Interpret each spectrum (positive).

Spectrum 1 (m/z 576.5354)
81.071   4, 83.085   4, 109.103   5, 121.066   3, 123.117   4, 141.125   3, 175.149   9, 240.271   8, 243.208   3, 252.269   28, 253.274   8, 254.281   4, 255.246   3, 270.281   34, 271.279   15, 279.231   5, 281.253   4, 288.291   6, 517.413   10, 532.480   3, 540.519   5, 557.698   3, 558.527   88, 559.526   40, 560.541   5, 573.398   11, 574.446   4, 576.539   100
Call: Likely the lipid Cer 37:3;O2 (C37H69NO3, [M+H]+). tR 572 s.
Peak assignments: m/z 576.539 C37H70NO3+ (precursor); m/z 558.527 C37H68NO2+; m/z 288.291 C17H38NO2+; m/z 252.269 C17H34N+; m/z 175.149 C13H19+; m/z 123.117 C9H15+; m/z 83.085 C6H11+

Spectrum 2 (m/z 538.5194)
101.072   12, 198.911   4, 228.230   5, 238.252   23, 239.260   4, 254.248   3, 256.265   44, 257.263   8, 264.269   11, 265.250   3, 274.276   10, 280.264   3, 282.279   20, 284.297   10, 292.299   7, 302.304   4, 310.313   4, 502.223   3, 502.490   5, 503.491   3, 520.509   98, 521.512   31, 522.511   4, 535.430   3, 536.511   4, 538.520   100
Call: Likely formula C34H67NO3 ([M+H]+, ion C34H68NO3+). Class: Sphingolipids. tR 577 s.
Peak assignments: m/z 538.520 C34H68NO3+ (precursor); m/z 520.509 C34H66NO2+; m/z 264.269 C18H34N+; m/z 238.252 C16H32N+

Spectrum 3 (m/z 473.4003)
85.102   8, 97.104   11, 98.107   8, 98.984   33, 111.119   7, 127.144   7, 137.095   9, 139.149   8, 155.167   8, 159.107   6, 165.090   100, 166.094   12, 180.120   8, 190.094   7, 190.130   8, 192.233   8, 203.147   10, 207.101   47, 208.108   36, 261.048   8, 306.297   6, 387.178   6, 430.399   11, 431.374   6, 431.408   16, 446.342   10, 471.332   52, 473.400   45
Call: [M+H]+ of C31H52O3; probably alpha-TOCHOPHERYL ACETATE, CC(=O)Oc1c(C)c(C)c2c(c1C)CCC(C)(CCCC(C)CCCC(C)CCCC(C)C)O2 or a near isomer. tR 602 s.

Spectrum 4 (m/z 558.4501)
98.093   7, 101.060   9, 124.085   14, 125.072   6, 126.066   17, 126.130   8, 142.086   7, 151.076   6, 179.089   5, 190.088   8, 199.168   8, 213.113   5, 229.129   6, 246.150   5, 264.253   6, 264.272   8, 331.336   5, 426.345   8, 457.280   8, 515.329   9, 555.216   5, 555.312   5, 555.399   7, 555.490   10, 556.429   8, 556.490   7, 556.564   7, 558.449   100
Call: Low-mass fragments fit 151.076 C9H11O2+, 126.066 C5H8N3O+, 125.072 C6H9N2O+, 101.060 C5H9O2+. tR 605 s.

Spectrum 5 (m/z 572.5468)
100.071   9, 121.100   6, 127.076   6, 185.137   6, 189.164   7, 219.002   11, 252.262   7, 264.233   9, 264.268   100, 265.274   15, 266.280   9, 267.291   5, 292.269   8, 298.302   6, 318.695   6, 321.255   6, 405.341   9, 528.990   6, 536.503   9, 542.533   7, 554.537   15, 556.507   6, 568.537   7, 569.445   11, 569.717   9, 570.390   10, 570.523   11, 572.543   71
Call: Mass differences fit H2O to 554.537. Low-mass fragments fit 127.076 C7H11O2+. tR 609 s.

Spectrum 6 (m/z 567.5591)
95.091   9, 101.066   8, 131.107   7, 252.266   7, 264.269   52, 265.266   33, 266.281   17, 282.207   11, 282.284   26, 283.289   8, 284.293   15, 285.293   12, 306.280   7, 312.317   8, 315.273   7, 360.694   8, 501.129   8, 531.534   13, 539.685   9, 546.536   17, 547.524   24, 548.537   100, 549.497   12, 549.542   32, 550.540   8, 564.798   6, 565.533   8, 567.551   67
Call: Low-mass fragments fit 131.107 C7H15O2+. tR 611 s.

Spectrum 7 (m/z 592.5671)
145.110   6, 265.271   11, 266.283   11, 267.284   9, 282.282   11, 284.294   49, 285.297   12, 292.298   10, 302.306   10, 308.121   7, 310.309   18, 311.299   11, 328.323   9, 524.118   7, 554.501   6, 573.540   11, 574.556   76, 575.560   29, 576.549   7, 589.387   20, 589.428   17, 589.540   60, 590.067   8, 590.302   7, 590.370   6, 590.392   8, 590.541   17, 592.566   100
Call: Likely formula C38H73NO3 ([M+H]+, ion C38H74NO3+). tR 620 s.

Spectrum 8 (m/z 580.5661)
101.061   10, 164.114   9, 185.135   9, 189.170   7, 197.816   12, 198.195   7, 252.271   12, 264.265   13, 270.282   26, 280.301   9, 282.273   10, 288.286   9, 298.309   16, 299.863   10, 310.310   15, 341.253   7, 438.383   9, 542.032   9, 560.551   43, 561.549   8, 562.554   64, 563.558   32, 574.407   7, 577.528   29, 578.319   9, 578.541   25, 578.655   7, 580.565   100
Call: Tentative composition C37H74NO3+. tR 629 s.

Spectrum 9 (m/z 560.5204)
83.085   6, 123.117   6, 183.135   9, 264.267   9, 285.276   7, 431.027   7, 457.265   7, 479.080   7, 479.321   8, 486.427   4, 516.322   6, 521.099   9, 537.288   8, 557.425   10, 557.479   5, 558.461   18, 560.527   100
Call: Low-mass fragments fit 123.117 C9H15+, 83.085 C6H11+. tR 630 s.

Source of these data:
Source: Homo sapiens
Acquired on: maXis
Study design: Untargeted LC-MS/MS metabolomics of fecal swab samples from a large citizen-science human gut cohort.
Clinical group: unhealthy (not otherwise specified)
Extract: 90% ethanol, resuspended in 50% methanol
Material: feces
Project: AmericanGut3K dataset
Tags: Fecal
